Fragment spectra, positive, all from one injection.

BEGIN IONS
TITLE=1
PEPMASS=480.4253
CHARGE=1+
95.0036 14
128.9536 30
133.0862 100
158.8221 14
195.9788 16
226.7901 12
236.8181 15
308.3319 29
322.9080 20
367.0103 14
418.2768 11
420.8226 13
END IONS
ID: Tentative composition C26H58NO6+. A better scan would help confirm this. Observed at 1735 s.

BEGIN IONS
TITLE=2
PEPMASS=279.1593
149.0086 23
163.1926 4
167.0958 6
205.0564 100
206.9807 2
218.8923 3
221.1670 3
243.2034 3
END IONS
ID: Composition C16H23O4+; not identified further. A better scan would help confirm this. Much of the strong signal is not assigned to this ion. Observed at 1741 s.

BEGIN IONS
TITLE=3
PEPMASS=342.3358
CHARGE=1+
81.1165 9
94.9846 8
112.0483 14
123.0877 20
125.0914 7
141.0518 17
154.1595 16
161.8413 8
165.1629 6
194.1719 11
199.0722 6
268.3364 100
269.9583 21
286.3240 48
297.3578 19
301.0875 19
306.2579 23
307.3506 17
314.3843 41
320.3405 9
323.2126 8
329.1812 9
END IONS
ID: Tentative composition C21H44NO2+. A better scan would help confirm this. Much of the strong signal is not assigned to this ion. Observed at 1771 s.

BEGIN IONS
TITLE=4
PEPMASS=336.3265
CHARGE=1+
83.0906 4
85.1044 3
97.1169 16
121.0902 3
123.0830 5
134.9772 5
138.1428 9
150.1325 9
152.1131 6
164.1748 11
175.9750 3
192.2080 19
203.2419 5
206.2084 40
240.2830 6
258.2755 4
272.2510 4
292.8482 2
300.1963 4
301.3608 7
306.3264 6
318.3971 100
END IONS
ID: Composition C22H42NO+; not identified further. A better scan would help confirm this. Much of the strong signal is not assigned to this ion. Observed at 1754 s.

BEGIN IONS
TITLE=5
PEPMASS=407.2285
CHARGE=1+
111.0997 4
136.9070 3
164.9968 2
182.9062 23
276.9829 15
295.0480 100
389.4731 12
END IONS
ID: Composition C20H39O4S2+; not identified further. A better scan would help confirm this. Much of the strong signal is not assigned to this ion. Observed at 1778 s.

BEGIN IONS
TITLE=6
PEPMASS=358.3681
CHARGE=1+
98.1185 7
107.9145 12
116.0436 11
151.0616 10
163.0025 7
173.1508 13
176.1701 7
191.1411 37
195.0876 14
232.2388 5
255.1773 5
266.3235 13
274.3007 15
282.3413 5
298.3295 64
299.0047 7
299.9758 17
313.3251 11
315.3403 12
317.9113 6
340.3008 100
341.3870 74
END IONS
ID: Tentative composition C22H48NO2+. Much of the strong signal is not assigned to this ion. Observed at 1788 s.

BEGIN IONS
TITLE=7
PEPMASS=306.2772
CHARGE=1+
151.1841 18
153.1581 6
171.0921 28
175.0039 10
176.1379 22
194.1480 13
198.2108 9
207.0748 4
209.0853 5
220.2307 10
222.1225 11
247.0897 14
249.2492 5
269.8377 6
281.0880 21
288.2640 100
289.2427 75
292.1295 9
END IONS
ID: Tentative composition C18H37NNaO+. This ion alone may not settle the call. Much of the strong signal is not assigned to this ion. Observed at 1740 s.

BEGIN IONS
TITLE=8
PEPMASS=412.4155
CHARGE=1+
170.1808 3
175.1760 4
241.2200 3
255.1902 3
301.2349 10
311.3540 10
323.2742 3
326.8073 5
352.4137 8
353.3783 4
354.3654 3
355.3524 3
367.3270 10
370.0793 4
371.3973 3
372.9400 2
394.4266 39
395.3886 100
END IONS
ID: Likely formula C26H50O2 ([M+NH4]+, ion C26H54NO2+). (p = 0.73). Observed at 1769 s.
Assigned peaks: m/z 395.3886 C26H51O2+ (NH3 lost)

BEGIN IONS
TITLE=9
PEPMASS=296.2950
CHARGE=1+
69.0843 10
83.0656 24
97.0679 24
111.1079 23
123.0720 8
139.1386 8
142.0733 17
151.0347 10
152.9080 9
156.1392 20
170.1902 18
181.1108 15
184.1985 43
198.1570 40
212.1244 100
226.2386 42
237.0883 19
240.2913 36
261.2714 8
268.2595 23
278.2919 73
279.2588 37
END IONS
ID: Tentative composition C19H38NO+. Much of the strong signal is not assigned to this ion. Observed at 1789 s.

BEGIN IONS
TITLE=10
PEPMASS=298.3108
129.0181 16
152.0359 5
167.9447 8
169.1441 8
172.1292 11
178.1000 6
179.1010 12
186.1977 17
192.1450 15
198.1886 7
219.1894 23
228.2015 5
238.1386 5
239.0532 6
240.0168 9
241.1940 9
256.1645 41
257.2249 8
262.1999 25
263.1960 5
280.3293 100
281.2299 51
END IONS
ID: Tentative composition C19H40NO+. Much of the strong signal is not assigned to this ion. Observed at 1782 s.

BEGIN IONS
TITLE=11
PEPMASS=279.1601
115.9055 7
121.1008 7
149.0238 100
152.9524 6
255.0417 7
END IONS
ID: Likely formula C16H22O4 ([M+H]+, ion C16H23O4+). Class: Benzene and substituted derivatives. (p = 0.88). Observed at 1800 s.
Assigned peaks: m/z 121.1008 C9H13+ (C7H10O4 lost); m/z 149.0238 C8H5O3+ (C8H18O lost)
Ranked candidates for C16H22O4 [M+H]+: Dibutyl phthalate, CCCCOC(=O)c1ccccc1C(=O)OCCCC (30%); Diisobutyl phthalate, CC(C)COC(=O)c1ccccc1C(=O)OCC(C)C (5%); Octyl hydrogen phthalate, CCCCCCCCOC(=O)c1ccccc1C(=O)O (4%); other (61%)

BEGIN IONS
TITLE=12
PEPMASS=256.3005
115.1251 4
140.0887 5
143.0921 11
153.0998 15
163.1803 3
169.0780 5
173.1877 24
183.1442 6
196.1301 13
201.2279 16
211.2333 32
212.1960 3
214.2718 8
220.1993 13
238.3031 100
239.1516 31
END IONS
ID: Tentative composition C17H38N+. Much of the strong signal is not assigned to this ion. Observed at 1772 s.

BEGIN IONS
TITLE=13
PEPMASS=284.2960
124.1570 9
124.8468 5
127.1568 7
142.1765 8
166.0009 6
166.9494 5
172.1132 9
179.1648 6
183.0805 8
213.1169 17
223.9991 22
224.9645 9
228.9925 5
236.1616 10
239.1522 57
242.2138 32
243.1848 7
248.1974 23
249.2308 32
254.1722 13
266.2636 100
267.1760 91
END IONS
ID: Tentative composition C18H38NO+. A better scan would help confirm this. Much of the strong signal is not assigned to this ion. Observed at 1803 s.

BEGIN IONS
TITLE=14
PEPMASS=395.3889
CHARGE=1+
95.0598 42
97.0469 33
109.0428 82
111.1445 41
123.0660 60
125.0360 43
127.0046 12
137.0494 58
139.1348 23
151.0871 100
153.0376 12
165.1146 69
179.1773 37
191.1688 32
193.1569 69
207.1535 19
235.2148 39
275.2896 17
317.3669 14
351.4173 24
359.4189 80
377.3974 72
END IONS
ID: Composition C26H51O2+; not identified further. A better scan would help confirm this. Much of the strong signal is not assigned to this ion. Observed at 1758 s.

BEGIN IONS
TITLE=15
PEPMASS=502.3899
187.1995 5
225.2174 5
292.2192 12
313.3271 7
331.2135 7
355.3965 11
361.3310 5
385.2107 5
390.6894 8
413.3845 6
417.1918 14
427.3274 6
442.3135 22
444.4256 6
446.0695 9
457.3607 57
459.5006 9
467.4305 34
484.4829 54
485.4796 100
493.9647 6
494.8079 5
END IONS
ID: Tentative composition C31H52NO4+. Much of the strong signal is not assigned to this ion. Observed at 1745 s.

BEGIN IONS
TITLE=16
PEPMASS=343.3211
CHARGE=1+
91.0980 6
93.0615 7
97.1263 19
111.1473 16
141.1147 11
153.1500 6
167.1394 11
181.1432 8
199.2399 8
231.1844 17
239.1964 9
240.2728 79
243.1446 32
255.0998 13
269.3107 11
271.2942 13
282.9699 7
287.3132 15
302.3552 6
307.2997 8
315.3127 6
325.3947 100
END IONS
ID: Tentative composition C21H43O3+. Much of the strong signal is not assigned to this ion. Observed at 1760 s.

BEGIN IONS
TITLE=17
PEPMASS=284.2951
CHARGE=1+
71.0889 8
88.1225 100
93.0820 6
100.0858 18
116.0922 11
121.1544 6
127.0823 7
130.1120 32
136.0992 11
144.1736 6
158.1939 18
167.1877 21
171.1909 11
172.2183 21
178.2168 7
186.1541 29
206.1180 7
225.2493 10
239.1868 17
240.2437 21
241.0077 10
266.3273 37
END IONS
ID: Tentative composition C18H38NO+. Much of the strong signal is not assigned to this ion. Observed at 1739 s.

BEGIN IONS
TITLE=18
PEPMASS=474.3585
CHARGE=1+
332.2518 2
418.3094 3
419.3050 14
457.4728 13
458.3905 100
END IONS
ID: Tentative composition C29H48NO4+. Much of the strong signal is not assigned to this ion. Observed at 1731 s.

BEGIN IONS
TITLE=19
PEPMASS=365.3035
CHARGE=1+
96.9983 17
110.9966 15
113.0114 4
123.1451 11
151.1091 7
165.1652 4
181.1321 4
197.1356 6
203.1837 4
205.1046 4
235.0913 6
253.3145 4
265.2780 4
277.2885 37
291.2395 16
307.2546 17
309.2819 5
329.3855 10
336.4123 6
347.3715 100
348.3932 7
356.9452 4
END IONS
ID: Tentative composition C21H42NaO3+. This ion alone may not settle the call. Much of the strong signal is not assigned to this ion. Observed at 1733 s.

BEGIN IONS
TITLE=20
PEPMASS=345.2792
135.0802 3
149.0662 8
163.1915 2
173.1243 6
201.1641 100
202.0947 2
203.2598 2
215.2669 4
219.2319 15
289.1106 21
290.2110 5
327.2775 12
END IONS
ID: Tentative composition C23H37O2+. (p = 0.82). Observed at 1775 s.
Assigned peaks: m/z 201.1641 C15H21+ (C8H16O2 lost)

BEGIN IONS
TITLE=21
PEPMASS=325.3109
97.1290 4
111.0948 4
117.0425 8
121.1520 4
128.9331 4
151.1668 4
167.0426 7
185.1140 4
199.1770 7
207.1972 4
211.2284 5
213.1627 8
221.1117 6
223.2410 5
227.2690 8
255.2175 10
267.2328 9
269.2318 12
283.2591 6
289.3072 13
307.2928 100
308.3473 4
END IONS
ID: Tentative composition C21H41O2+. A better scan would help confirm this. Much of the strong signal is not assigned to this ion. Observed at 1762 s.

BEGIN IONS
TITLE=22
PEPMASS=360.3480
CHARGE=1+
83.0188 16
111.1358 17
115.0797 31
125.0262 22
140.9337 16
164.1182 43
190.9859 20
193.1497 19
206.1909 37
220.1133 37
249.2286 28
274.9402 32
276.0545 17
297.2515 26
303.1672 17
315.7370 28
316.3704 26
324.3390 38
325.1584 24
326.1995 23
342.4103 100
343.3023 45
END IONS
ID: Tentative composition C21H46NO3+. Much of the strong signal is not assigned to this ion. Observed at 1779 s.

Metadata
Species: Homo sapiens
Instrument: LTQ Orbitrap Velos
Method: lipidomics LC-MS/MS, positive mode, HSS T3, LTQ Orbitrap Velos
Treatment: mock infection (no virus)
Material: primary lung fibroblasts
Time: 12 h
Data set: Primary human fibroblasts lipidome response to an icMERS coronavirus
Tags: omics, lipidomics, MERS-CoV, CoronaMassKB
